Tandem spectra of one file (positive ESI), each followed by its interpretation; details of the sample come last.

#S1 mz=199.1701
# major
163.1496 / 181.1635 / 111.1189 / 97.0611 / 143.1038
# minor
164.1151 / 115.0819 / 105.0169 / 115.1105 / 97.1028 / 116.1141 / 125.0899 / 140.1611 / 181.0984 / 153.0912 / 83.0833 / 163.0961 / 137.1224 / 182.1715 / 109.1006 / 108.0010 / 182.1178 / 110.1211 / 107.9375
[M+H]+ of C12H22O2; a weak lead is 5-Dodecanolide, CCCCCCCC1CCCC(=O)O1 or something close to it. tR 4.9 min.

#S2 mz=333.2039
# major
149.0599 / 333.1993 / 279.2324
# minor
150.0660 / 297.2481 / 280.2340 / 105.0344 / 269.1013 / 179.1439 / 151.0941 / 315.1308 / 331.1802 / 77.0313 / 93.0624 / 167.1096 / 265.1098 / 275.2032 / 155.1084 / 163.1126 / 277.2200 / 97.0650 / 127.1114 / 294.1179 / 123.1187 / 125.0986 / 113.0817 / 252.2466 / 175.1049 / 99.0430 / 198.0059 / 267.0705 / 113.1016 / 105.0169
Formula candidates: C20H29O4+ (46% of fragment height). tR 4.9 min.

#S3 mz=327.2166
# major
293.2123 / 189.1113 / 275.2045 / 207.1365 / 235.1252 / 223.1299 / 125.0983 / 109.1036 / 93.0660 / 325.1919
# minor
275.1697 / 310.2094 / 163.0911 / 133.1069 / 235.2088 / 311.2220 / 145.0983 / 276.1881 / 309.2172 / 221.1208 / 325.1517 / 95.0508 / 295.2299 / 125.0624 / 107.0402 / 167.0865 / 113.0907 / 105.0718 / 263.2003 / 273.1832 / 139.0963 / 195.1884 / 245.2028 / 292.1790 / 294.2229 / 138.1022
Ion formula probably C18H31O5+. A better scan would help confirm this. Some main peaks are unassigned, so the spectrum may be mixed. tR 5.1 min.

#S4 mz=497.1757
# major
497.1775 [C25H30NaO9+ precursor]
# minor
381.0945 [C19H18NaO7+] / 261.1111 / 233.0838 / 381.0558 [C18H14NaO8+] / 382.1019 / 233.0581 / 305.0999 / 262.1154 / 337.0922 / 445.2798 / 495.2596 / 481.3703 / 234.0750 / 277.2245 / 151.0816 / 197.1375 / 244.1526 / 175.0658 / 343.1122 [C17H20NaO6+] / 463.2469 / 479.2669 / 245.1037 [C11H17O6+] / 326.2183 / 227.1270 / 310.2075 / 159.0841 / 324.1473 / 381.0168 / 309.2045 / 378.2663 / 248.1903 / 373.1251 / 123.0464 / 211.0954 / 287.1577
Ion C25H30NaO9+, likely [M+Na]+ of C25H30O9; structure open. Likely class: Benzene and substituted derivatives. A better scan would help confirm this. Confidence 0.86. tR 5.1 min.

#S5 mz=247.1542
# major
89.0223 [C3H5O3+] / 173.0796 [C8H13O4+ loss of C4H10O] / 145.0865 [C7H13O3+] / 191.0935 [C8H15O5+ loss of C4H8] / 247.1537 [C12H23O5+ precursor] / 135.0260
# minor
117.0197 [C4H5O4+] / 155.0685 / 107.0277 / 99.0070 [C4H3O3+] / 214.9568 / 118.0192 / 172.9811 / 145.0177 / 124.0879 / 91.0278 / 98.9806 / 174.0762 / 235.0860 / 124.0740 / 90.0254 / 136.0358 / 135.1719
[M+H]+ of C12H22O5, probably dibutyl (s)-malate, CCCCOC(=O)CC(O)C(=O)OCCCC. Confidence 0.73. tR 4.8 min.
Chance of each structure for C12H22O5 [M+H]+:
  dibutyl (s)-malate, CCCCOC(=O)CC(O)C(=O)OCCCC, p=0.73
  something else, p=0.27

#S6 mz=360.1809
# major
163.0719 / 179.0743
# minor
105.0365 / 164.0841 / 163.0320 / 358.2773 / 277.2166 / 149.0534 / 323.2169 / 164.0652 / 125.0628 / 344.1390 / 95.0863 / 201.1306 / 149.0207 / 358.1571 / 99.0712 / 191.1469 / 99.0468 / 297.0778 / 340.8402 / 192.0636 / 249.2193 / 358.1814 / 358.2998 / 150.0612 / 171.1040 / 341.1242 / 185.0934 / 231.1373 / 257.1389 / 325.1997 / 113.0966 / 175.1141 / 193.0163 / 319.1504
Ion formula probably C20H26NO5+. Some main peaks are unassigned, so the spectrum may be mixed. tR 5.1 min.

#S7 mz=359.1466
# major
163.0747 [C10H11O2+] / 359.1493 [C20H23O6+ precursor]
# minor
164.0804 / 147.0442 [C9H7O2+] / 113.0815 / 185.1252 / 341.1941 / 167.1097 / 125.0972 [C8H13O+] / 231.1032 [C14H15O3+] / 341.1651 / 121.0295 [C7H5O2+] / 129.0900 [C7H13O2+] / 133.1015 [C10H13+] / 211.0883 / 233.1818 / 222.9978 / 95.0865 [C7H11+] / 162.1348 / 183.0635 [C9H11O4+] / 274.1426 / 186.1166 / 231.0816 [C17H11O+] / 163.0257 / 169.1324 / 225.1139 [C12H17O4+] / 306.1768 / 331.1408 / 181.1280 / 357.2350 / 357.2711 / 149.0634 / 173.1134 / 231.2126 / 215.0703 [C13H11O3+] / 145.0649 [C10H9O+]
Ion formula probably C20H23O6+. Confidence 0.60. tR 5.0 min.

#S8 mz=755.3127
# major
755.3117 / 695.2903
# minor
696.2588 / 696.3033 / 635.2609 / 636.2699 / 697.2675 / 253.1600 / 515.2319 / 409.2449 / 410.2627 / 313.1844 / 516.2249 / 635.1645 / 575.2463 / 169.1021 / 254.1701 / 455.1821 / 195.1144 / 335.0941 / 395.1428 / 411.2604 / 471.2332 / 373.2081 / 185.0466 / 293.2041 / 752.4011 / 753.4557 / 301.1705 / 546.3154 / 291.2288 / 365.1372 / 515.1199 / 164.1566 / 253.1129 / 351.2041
Precursor loses C2H4O2 to 695.2903, C6H12O6 to 575.2463. tR 4.9 min.

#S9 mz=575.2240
# major
337.1062 / 365.1348 / 261.1110
# minor
338.1111 / 262.1117 / 366.1317 / 335.0982 / 318.2044 / 525.3116 / 336.1716 / 290.2120 / 227.1247 [C10H20NaO4+] / 261.0644 / 243.1078 [C8H19O8+] / 233.0806 / 365.0357 / 336.1915 / 367.2402 / 373.1415 / 365.0125 / 339.0970 / 353.2039 / 417.2755 / 541.3251 / 337.0342 / 573.3601 / 193.0494 / 209.1273 / 263.1591 / 430.1704 / 355.2178 / 207.1349 / 273.1739 / 390.1789 / 271.1670 / 335.9906
Ion C31H36NaO9+, likely [M+Na]+ of C31H36O9; structure open. A better scan would help confirm this. Confidence 0.72. tR 4.9 min.

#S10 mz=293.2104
# major
275.2001 [C18H27O2+ loss of H2O] / 293.2116 [C18H29O3+ precursor]
# minor
276.1977 / 175.1022 / 277.2103 / 193.1192 / 121.1053 / 107.0482 [C7H7O+] / 257.1908 [C18H25O+ loss of 2 H2O] / 133.1001 [C10H13+] / 223.1324 [C13H19O3+ loss of C5H10] / 105.0668 / 119.0854 [C9H11+] / 177.1226 / 162.1472 / 169.1194 / 109.0961 / 229.1964 [C17H25+ loss of CH2O2 + H2O] / 107.0845 [C8H11+] / 165.1272 / 167.1082 / 161.1339 / 247.1963 / 191.1333 / 159.1246 / 149.0978 / 157.1071 / 189.1198 / 79.0586 / 173.1377 / 275.1176 / 155.0922 / 169.0836 / 160.1273 / 147.1176 / 275.0918
Ion C18H29O3+, likely [M+H]+ of C18H28O3; structure open. Confidence 0.80. tR 4.9 min.
Chance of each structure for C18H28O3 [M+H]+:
  FA 18:4+1O, CCC=CCC1C(=O)C=CC1CCCCCCCC(=O)O, p=0.13
  something else, p=0.87

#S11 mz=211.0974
# major
149.0594 [C9H9O2+ (piece *CCOC(=O)c1ccccc1)] / 105.0336 [C7H5O+ benzoyl]
# minor
150.0625 / 149.0217 [C8H5O3+ loss of C3H10O] / 193.1270 / 175.1202 / 151.0617 / 119.0801 / 181.1297 / 123.1142 / 168.1781 / 99.0925 / 111.0465 / 194.1405 / 157.0801 / 169.1149
[M+H]+ of C11H14O4, probably 2-(2-Hydroxyethoxy)ethyl benzoate, O=C(OCCOCCO)c1ccccc1. A better scan would help confirm this. Confidence 0.76. tR 4.9 min.
Chance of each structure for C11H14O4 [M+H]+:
  2-(2-Hydroxyethoxy)ethyl benzoate, O=C(OCCOCCO)c1ccccc1, p=0.76
  something else, p=0.24

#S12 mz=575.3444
# major
337.1045 / 365.1372 / 261.1122 [C15H17O4+] / 387.2346 [C20H35O7+] / 227.1263 [C12H19O4+] / 557.3296 [C29H49O10+ loss of H2O] / 415.2329 [C21H35O8+]
# minor
558.3357 / 338.0960 / 369.2190 / 366.1422 / 335.2249 [C20H31O4+] / 539.3260 [C29H47O9+ loss of 2 H2O] / 245.1412 [C12H21O5+] / 189.1134 [C9H17O4+] / 233.0781 / 573.3015 / 339.0954 [C12H19O11+] / 370.2284 / 262.1144 / 388.2414 / 245.1164 [C15H17O3+] / 295.2303 / 171.1087 / 335.1964 / 365.0715 / 397.2267 [C21H33O7+] / 125.0985 / 261.0543 [C17H9O3+] / 397.3132 [C27H41O2+] / 337.0268 / 539.1997 / 572.3690 / 338.0597 / 295.1841 / 369.4147
Ion formula probably C29H51O11+. A better scan would help confirm this. Confidence 0.70. tR 5.2 min.

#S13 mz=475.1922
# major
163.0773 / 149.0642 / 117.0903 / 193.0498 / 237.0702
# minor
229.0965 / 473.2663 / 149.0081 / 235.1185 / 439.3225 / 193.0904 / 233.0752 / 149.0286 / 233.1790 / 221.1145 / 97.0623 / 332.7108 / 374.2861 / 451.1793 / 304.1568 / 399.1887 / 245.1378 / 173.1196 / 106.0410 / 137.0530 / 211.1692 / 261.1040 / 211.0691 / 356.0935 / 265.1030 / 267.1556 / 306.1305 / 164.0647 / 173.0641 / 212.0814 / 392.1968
Ion formula probably C25H31O9+. Another ion of the same compound would help confirm this. tR 5.1 min.

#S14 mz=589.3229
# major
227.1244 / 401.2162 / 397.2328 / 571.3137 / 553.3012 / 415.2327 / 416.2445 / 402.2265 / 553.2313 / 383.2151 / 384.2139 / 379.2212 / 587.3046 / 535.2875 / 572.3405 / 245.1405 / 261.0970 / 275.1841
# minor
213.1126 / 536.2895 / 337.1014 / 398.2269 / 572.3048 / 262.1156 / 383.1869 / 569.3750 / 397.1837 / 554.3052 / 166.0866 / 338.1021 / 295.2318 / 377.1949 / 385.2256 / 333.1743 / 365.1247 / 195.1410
Composition C29H49O12+; not identified further. A better scan would help confirm this. tR 5.1 min.

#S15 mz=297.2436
# major
279.2346 [C18H31O2+ loss of H2O] / 261.2235 [C18H29O+ loss of 2 H2O] / 279.2032 / 280.2349 / 297.2404 [C18H33O3+ precursor]
# minor
233.2225 / 97.0988 / 95.0832 / 121.0965 / 127.1126 [C8H15O+] / 279.1746 / 189.1099 / 262.2297 / 181.1177 / 149.0676 / 195.1368 [C12H19O2+] / 153.0855 / 109.1082 / 178.1171 / 97.0624 / 127.0948 / 157.0831 / 280.1908 / 277.2070 / 205.1337 / 244.2068 / 279.1298 / 135.0730 / 183.0383 / 193.1874 / 149.1391 / 175.0947 / 239.2275 / 98.1064 / 165.1403 / 279.2834
Ion formula probably C18H33O3+. Confidence 0.81. tR 4.9 min.

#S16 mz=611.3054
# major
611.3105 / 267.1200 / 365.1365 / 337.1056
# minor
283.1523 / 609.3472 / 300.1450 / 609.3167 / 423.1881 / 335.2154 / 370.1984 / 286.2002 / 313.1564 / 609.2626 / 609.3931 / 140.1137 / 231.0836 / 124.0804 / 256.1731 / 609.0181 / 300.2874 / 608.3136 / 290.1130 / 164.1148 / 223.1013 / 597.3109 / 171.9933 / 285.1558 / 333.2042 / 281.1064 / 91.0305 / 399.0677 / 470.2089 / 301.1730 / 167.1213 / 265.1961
Composition C29H48NaO12+; not identified further. Another ion of the same compound would help confirm this. tR 5.1 min.

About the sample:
Organism or sample type: Homo sapiens
Acquired on: maXis
Clinical group: deceased
Extract: 80% methanol
Treatment: decomposition of donor body outdoors
Material: skin swab
Method: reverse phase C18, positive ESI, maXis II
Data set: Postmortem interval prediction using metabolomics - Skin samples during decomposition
